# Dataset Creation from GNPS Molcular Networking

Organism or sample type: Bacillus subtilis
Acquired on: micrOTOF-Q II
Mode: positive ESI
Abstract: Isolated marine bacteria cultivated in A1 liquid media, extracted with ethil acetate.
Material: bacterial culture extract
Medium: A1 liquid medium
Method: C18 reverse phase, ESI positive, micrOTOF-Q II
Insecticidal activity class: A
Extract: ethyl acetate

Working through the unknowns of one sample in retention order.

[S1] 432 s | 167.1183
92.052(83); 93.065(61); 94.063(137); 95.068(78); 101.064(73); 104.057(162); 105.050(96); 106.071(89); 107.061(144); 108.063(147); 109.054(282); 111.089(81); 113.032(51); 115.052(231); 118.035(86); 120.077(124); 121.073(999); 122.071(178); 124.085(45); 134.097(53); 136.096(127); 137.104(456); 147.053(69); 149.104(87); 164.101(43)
Ion C9H15N2O+, likely [M+H]+ of C9H14N2O; structure open. Some main peaks are unassigned, so the spectrum may be mixed.

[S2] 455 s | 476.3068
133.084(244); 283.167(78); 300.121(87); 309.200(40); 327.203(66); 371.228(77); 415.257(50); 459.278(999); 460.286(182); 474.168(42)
Losses from the precursor: NH3 to 459.278.

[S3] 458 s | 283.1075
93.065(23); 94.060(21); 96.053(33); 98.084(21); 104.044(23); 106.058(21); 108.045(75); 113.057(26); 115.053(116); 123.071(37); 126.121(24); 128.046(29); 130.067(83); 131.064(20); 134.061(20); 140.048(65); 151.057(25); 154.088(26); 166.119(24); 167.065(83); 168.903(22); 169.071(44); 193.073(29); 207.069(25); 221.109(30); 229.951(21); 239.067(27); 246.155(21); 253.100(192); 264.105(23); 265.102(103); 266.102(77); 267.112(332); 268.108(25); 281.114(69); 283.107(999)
Best ion formula, uncertain: C16H15N2O3+. A better scan would help confirm this.

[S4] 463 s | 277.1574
91.048(112) C2H7N2O2+; 103.052(93) C8H7+; 107.047(999) C7H7O+; 108.055(84); 113.040(42); 114.038(63); 117.066(41) C4H9N2O2+; 119.055(43); 120.077(62); 121.069(56); 130.088(43); 136.074(227) C8H10NO+
Tentatively Cyclo(Tyr-Leu), CC(C)CC1NC(=O)C(Cc2ccc(O)cc2)NC1=O or a related isomer (C15H20N2O3, [M+H]+). A better scan would help confirm this.
Possible structures for C15H20N2O3 [M+H]+ (probability): 0.53 Cyclo(Tyr-Leu), CC(C)CC1NC(=O)C(Cc2ccc(O)cc2)NC1=O | 0.12 CCC(C)C1NC(=O)C(Cc2ccc(O)cc2)NC1=O | 0.35 not listed

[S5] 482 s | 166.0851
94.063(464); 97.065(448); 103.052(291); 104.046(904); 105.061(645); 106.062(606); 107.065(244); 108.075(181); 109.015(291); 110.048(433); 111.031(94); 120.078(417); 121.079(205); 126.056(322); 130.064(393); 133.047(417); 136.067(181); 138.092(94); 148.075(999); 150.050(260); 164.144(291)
Best ion formula, uncertain: C9H12NO2+. Some main peaks are unassigned, so the spectrum may be mixed.

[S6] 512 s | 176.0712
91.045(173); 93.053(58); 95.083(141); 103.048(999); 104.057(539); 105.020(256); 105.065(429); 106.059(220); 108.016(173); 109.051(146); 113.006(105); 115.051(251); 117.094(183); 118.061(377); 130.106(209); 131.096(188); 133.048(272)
Best ion formula, uncertain: C10H10NO2+. A better scan would help confirm this. Some main peaks are unassigned, so the spectrum may be mixed.

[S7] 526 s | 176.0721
91.049(87); 102.044(261); 103.051(599); 104.055(116); 117.063(41); 118.064(486) C8H8N+ (loss of C2H2O2); 128.048(50) C9H6N+ (loss of CH4O2); 130.063(999) C9H8N+ (loss of CH2O2); 131.070(142); 158.059(45) C10H8NO+ (loss of H2O)
Tentatively Indole-3-acetic acid, O=C(O)Cc1c[nH]c2ccccc12 (C10H9NO2, [M+H]+). A better scan would help confirm this.
Possible structures for C10H9NO2 [M+H]+ (probability): 0.57 Indole-3-acetic acid, O=C(O)Cc1c[nH]c2ccccc12 | 0.43 not listed

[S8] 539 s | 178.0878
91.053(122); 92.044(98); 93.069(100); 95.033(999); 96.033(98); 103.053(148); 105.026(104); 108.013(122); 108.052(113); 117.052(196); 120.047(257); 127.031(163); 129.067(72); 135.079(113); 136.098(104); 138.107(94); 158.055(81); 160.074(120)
Best ion formula, uncertain: C10H12NO2+. A better scan would help confirm this. Some main peaks are unassigned, so the spectrum may be mixed.

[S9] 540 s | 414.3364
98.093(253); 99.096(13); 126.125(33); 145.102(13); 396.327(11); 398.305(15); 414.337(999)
Ion C27H44NO2+, likely [M+H]+ of C27H43NO2; structure open.

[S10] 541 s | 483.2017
88.070(135); 115.069(48); 130.086(828) C6H12NO2+; 131.088(95); 280.101(155); 281.100(215) C15H13N4O2+; 308.114(44); 309.106(46); 310.086(43) C21H12NO2+; 336.109(340) C22H14N3O+; 337.102(427); 338.105(151); 354.124(999); 355.125(249); 378.113(54) C25H16NO3+; 438.142(58) C26H20N3O4+ (loss of C2H7N); 481.227(66); 483.200(216) precursor
Tentatively 7-Hydroxystaurosporine, CNC1CC2OC(C)(C1OC)n1c3ccccc3c3c4c(c5c6ccccc6n2c5c31)C(=O)NC4O or a related isomer (C28H26N4O4, [M+H]+). Likely class: Indoles and derivatives.
Possible structures for C28H26N4O4 [M+H]+ (probability): 0.18 7-Hydroxystaurosporine, CNC1CC2OC(C)(C1OC)n1c3ccccc3c3c4c(c5c6ccccc6n2c5c31)C(=O)NC4O | 0.08 5'-Hydroxy-staurosporine, CNC1C(O)C2OC(C)(C1OC)n1c3ccccc3c3c4c(c5c6ccccc6n2c5c31)C(=O)NC4 | 0.03 CNC1CC2OC(C)(C1CO)n1c3ccccc3c3c4c(c5c6ccccc6n2c5c31)C(=O)NC4O | 0.03 CNC1CC2OC(C)(C1OC)n1c3ccc(O)cc3c3c4c(c5c6ccccc6n2c5c31)C(=O)NC4 | 0.68 not listed

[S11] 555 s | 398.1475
134.045(131); 182.053(89); 266.106(999) C11H16N5OS+; 267.109(175); 268.103(49) C10H14N5O4+; 398.148(558) precursor
Ion C16H24N5O5S+, likely [M+H]+ of C16H23N5O5S; structure open.
Possible structures for C16H23N5O5S [M+H]+ (probability): 0.15 2-Methylthioribosyl-trans-zeatin, CSc1nc(NCC=C(C)CO)c2ncn(C3OC(CO)C(O)C3O)c2n1 | 0.11 CSc1nc(NC(O)C=C(C)C)c2ncn(C3OC(CO)C(O)C3O)c2n1 | 0.74 not listed

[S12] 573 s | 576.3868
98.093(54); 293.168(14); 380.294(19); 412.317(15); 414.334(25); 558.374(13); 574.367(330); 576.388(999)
The ion is C33H54NO7+.

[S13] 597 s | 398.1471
121.049(370); 151.015(51); 266.106(999) C11H16N5OS+; 267.108(141); 268.100(44); 380.134(49) C16H22N5O4S+ (loss of H2O); 398.148(840) precursor
Ion C16H24N5O5S+, likely [M+H]+ of C16H23N5O5S; structure open.
Possible structures for C16H23N5O5S [M+H]+ (probability): 0.15 2-Methylthioribosyl-trans-zeatin, CSc1nc(NCC=C(C)CO)c2ncn(C3OC(CO)C(O)C3O)c2n1 | 0.11 CSc1nc(NC(O)C=C(C)C)c2ncn(C3OC(CO)C(O)C3O)c2n1 | 0.74 not listed

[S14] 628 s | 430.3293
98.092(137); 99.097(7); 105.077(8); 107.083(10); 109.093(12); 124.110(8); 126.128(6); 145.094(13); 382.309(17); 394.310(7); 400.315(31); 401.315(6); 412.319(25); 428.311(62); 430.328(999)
Losses from the precursor: H2O to 412.319, CH2O to 400.315.

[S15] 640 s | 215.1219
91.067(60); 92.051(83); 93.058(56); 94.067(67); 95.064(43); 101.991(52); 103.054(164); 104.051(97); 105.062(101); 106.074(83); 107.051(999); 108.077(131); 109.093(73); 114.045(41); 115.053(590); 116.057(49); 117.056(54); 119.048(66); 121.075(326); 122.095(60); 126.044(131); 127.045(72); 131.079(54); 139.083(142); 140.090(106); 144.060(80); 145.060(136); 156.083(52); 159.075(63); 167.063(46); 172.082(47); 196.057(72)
Ranked ion formulas (unconfirmed): C10H19N2OS+ (55% of fragment height). Losses from the precursor: C2H5NO2 to 140.090.

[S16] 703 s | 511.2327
95.044(147); 96.075(84); 98.059(57) C5H8NO+; 100.071(53); 108.078(71); 111.043(230) C6H7O2+; 112.070(77); 113.059(610) C6H9O2+; 114.089(194); 130.082(85); 182.118(102) C10H16NO2+; 268.098(77); 269.106(999) C19H13N2+; 270.106(143); 295.119(135); 312.112(905) C20H14N3O+; 313.110(193) C19H13N4O+; 314.112(44); 338.124(147); 364.143(233) C24H18N3O+; 396.318(135); 511.230(964) precursor
Best ion formula, uncertain: C30H31N4O4+. A better scan would help confirm this.
